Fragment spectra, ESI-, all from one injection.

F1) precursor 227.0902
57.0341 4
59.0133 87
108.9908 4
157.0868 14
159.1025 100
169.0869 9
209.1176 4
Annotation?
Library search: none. Formula: undetermined. Low-mass fragments fit 159.1025 C8H15O3-, 157.0868 C8H13O3-.

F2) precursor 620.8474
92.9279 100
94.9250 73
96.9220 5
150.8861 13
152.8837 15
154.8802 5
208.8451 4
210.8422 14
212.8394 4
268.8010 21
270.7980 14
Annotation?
Reads as inorganic or metal-containing ion.

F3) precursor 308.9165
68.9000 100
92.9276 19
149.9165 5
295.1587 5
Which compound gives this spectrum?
Reads as inorganic or metal-containing ion.

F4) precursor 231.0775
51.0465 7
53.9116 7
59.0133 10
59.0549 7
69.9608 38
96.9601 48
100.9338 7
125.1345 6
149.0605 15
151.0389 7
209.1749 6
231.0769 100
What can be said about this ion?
Tentative composition C12H11N2O3-.

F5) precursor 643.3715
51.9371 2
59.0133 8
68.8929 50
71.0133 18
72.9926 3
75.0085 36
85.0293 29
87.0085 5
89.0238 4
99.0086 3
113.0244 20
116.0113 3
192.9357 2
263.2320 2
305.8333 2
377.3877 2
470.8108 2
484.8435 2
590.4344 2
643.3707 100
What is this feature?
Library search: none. Formula: undetermined. Low-mass fragments fit 113.0244 C5H5O3-, 99.0086 C4H3O3-, 87.0085 C3H3O3-, 85.0293 C4H5O2-, 75.0085 C2H3O3-, 72.9926 C2HO3-.

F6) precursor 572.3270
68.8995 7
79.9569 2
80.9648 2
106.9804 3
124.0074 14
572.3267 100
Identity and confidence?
Ion C29H50NO8S-, likely [M-H]- of C29H51NO8S; structure open. Likely class: Steroids and steroid derivatives.
Peak assignments: 80.9648 HO3S- | 106.9804 C2H3O3S- | 124.0074 C2H6NO3S- | 572.3267 C29H50NO8S- (precursor)

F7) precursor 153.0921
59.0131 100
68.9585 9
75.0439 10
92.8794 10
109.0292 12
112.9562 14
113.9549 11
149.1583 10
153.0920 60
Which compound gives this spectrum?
Ion C9H13O2-, likely [M-H]- of C9H14O2; structure open.
Peak assignments: 59.0131 C2H3O2- (C7H10 lost) | 109.0292 C6H5O2- (C3H8 lost) | 153.0920 C9H13O2- (precursor)

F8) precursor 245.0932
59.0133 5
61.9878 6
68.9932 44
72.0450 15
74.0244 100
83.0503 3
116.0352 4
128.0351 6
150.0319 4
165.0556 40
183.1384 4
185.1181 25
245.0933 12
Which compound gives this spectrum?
Ion C13H13N2O3-, likely [M-H]- of C13H14N2O3; structure open. Likely class: Carboxylic acids and derivatives.
Peak assignments: 59.0133 C2H3O2- | 72.0450 C3H6NO- | 74.0244 C2H4NO2- | 116.0352 C4H6NO3- | 128.0351 C5H6NO3- | 165.0556 C9H9O3- (C4H4N2 lost) | 245.0933 C13H13N2O3- (precursor)
Candidates for C13H14N2O3 [M-H]-, with the chance of each: 6% N-Acetyltryptophan, CC(=O)NC(Cc1c[nH]c2ccccc12)C(=O)O | 5% N-[3-(1H-indol-1-yl)propanoyl]glycine, O=C(O)CNC(=O)CCn1ccc2ccccc21 | 89% not listed

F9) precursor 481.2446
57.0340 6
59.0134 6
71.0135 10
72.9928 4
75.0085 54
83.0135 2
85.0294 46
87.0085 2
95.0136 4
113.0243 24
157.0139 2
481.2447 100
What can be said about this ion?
Tentatively 11-beta-hydroxyandrosterone-3-glucuronide, CC12CC(O)C3C(CCC4CC(OC5OC(C(=O)O)C(O)C(O)C5O)CCC43C)C1CCC2=O or a related isomer (C25H38O9, [M-H]-). Likely class: Steroids and steroid derivatives.
Peak assignments: 57.0340 C3H5O- | 59.0134 C2H3O2- | 71.0135 C3H3O2- | 72.9928 C2HO3- | 75.0085 C2H3O3- | 85.0294 C4H5O2- | 95.0136 C5H3O2- | 113.0243 C5H5O3- | 157.0139 C6H5O5- | 481.2447 C25H37O9- (precursor)
Candidates for C25H38O9 [M-H]-, with the chance of each: 41% 11-beta-hydroxyandrosterone-3-glucuronide, CC12CC(O)C3C(CCC4CC(OC5OC(C(=O)O)C(O)C(O)C5O)CCC43C)C1CCC2=O | 4% CC12CCC3C(CCC4CC(OC5OC(C(=O)O)C(O)C(O)C5O)CC(O)C43C)C1CCC2=O | 55% not listed

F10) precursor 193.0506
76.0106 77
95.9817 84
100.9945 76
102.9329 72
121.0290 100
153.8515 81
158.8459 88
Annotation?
Ion C10H9O4-, likely [M-H]- of C10H10O4; structure open. Some main peaks are unassigned, so the spectrum may be mixed.

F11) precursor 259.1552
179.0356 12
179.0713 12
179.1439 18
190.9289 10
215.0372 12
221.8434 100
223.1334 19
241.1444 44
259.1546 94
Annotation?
The ion is C13H23O5-.

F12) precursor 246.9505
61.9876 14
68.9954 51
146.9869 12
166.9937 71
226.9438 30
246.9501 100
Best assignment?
Tentative composition C3HF6O4S-.
Peak assignments: 68.9954 CF3- | 146.9869 C3F5O- (HFO3S lost) | 166.9937 C3HF6O- (SO3 lost) | 226.9438 C3F5O4S- (HF lost) | 246.9501 C3HF6O4S- (precursor)

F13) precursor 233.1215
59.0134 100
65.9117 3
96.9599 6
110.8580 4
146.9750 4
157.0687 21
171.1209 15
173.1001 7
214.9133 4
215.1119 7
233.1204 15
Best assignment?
Tentative composition C11H21O3S-.
Peak assignments: 59.0134 C2H3O2- | 157.0687 C8H13OS- (C3H8O2 lost) | 171.1209 C10H19S- (CH2O3 lost) | 173.1001 C9H17OS- (C2H4O2 lost) | 215.1119 C11H19O2S- (H2O lost) | 233.1204 C11H21O3S- (precursor)

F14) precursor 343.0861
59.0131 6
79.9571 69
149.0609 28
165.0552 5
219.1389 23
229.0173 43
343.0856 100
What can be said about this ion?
Ion C15H19O7S-, likely [M-H]- of C15H20O7S; structure open.
Peak assignments: 59.0131 C2H3O2- | 149.0609 C9H9O2- | 165.0552 C9H9O3- | 219.1389 C14H19O2- | 229.0173 C9H9O5S- | 343.0856 C15H19O7S- (precursor)
Candidates for C15H20O7S [M-H]-, with the chance of each: 50% gamma-CEHC sulfate, Cc1c(OS(=O)(=O)O)cc2c(c1C)OC(C)(CCC(=O)O)CC2 | 50% not listed

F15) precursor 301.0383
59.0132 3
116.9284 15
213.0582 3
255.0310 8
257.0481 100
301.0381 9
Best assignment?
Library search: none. Candidate ion formulas, none certain: C12H13O7S- (score 0.36, explains 47%); C14H10N2O4P- (score 0.17, explains 58%); C15H10ClN2O3- (score 0.16, explains 44%). Losses from the precursor: CO2 to 257.0481.

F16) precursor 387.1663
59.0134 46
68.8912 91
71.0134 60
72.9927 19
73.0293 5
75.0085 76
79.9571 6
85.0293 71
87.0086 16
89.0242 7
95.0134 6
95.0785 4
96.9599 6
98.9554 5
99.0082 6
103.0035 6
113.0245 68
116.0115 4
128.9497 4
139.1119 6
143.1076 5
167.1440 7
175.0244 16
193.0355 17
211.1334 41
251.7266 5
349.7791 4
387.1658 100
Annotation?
Ion C18H27O9-, likely [M-H]- of C18H28O9; structure open.
Peak assignments: 59.0134 C2H3O2- | 71.0134 C3H3O2- | 72.9927 C2HO3- | 73.0293 C3H5O2- | 75.0085 C2H3O3- | 85.0293 C4H5O2- | 87.0086 C3H3O3- | 89.0242 C3H5O3- | 95.0134 C5H3O2- | 99.0082 C4H3O3- | 103.0035 C3H3O4- | 113.0245 C5H5O3- | 139.1119 C9H15O- | 143.1076 C8H15O2- | 167.1440 C11H19O- | 175.0244 C6H7O6- | 193.0355 C6H9O7- | 211.1334 C12H19O3- | 387.1658 C18H27O9- (precursor)

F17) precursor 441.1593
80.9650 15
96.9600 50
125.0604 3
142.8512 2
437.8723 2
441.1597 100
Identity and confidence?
[M-H]- of C21H30O8S; best candidate, uncertain: Cortisol 21-sulfate, CC12CCC(=O)C=C1CCC1C2C(O)CC2(C)C1CCC2(O)C(=O)COS(=O)(=O)O. Likely class: Steroids and steroid derivatives.
Peak assignments: 80.9650 HO3S- | 96.9600 HO4S- | 125.0604 C7H9O2- | 441.1597 C21H29O8S- (precursor)
Candidates for C21H30O8S [M-H]-, with the chance of each: 56% Cortisol 21-sulfate, CC12CCC(=O)C=C1CCC1C2C(O)CC2(C)C1CCC2(O)C(=O)COS(=O)(=O)O | 5% CC12C(=CC(=O)CC1S(=O)(=O)O)CCC1C2C(O)CC2(C)C1CCC2(O)C(=O)CO | 4% CC12CCC(=O)C=C1CCC1C2C(O)CC2(C)C1CCC2(O)C(=O)C(O)S(=O)(=O)O | 35% not listed

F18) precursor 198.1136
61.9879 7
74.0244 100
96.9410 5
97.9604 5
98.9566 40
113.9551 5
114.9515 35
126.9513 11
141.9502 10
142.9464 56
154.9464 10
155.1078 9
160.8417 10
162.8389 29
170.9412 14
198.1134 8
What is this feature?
Ion C10H16NO3-, likely [M-H]- of C10H17NO3; structure open. Some main peaks are unassigned, so the spectrum may be mixed.

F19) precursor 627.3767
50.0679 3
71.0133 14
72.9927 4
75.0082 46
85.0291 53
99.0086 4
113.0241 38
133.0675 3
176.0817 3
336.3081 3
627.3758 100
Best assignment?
Ion C33H55O11-, likely [M-H]- of C33H56O11; structure open. Likely class: Steroids and steroid derivatives.
Peak assignments: 71.0133 C3H3O2- | 72.9927 C2HO3- | 75.0082 C2H3O3- | 85.0291 C4H5O2- | 99.0086 C4H3O3- | 113.0241 C5H5O3- | 627.3758 C33H55O11- (precursor)
